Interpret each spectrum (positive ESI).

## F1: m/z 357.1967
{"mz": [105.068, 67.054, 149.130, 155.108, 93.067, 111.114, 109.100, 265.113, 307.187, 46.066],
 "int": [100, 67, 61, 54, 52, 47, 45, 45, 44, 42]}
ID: Low-mass fragments fit 67.054 C5H7+.

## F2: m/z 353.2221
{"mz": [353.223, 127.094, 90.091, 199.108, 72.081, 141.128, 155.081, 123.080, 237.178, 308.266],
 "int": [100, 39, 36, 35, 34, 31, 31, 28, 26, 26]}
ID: Low-mass fragments fit 141.128 C9H17O+, 90.091 C4H12NO+, 72.081 C4H10N+.

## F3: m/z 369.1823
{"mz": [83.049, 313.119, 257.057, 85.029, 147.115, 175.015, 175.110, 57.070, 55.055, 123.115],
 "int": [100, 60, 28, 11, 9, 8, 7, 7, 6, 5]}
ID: Low-mass fragments fit 85.029 C4H5O2+, 83.049 C5H7O+, 57.070 C4H9+, 55.055 C4H7+. Formula candidates: C19H30O5P+ (69% of fragment height).

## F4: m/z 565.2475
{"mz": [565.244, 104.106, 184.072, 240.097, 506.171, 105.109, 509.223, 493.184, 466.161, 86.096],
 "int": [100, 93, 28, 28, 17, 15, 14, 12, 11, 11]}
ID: Low-mass fragments fit 104.106 C5H14NO+, 86.096 C5H12N+.

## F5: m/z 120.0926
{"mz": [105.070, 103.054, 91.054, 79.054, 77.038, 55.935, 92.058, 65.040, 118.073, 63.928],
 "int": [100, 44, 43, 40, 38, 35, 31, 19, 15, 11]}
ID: Low-mass fragments fit 105.070 C8H9+, 91.054 C7H7+, 79.054 C6H7+, 77.038 C6H5+.

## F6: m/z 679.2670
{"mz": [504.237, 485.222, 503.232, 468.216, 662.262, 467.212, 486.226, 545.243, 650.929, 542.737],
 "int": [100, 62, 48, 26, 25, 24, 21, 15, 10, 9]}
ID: No confident match or formula.

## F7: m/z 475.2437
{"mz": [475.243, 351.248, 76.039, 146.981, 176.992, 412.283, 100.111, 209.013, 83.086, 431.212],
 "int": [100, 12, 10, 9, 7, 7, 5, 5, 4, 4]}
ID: Low-mass fragments fit 100.111 C6H14N+, 83.086 C6H11+, 76.039 C2H6NO2+.

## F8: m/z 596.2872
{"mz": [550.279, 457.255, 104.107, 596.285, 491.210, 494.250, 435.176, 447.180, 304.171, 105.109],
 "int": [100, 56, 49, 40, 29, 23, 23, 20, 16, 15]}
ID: Low-mass fragments fit 104.107 C5H14NO+.

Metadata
Source: Homo sapiens
Acquired on: 6545 Q-TOF LC/MS
Study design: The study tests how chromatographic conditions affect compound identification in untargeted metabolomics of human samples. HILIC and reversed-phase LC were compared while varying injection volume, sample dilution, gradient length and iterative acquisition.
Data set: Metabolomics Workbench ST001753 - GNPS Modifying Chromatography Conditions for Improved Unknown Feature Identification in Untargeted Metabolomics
Keywords: GNPS
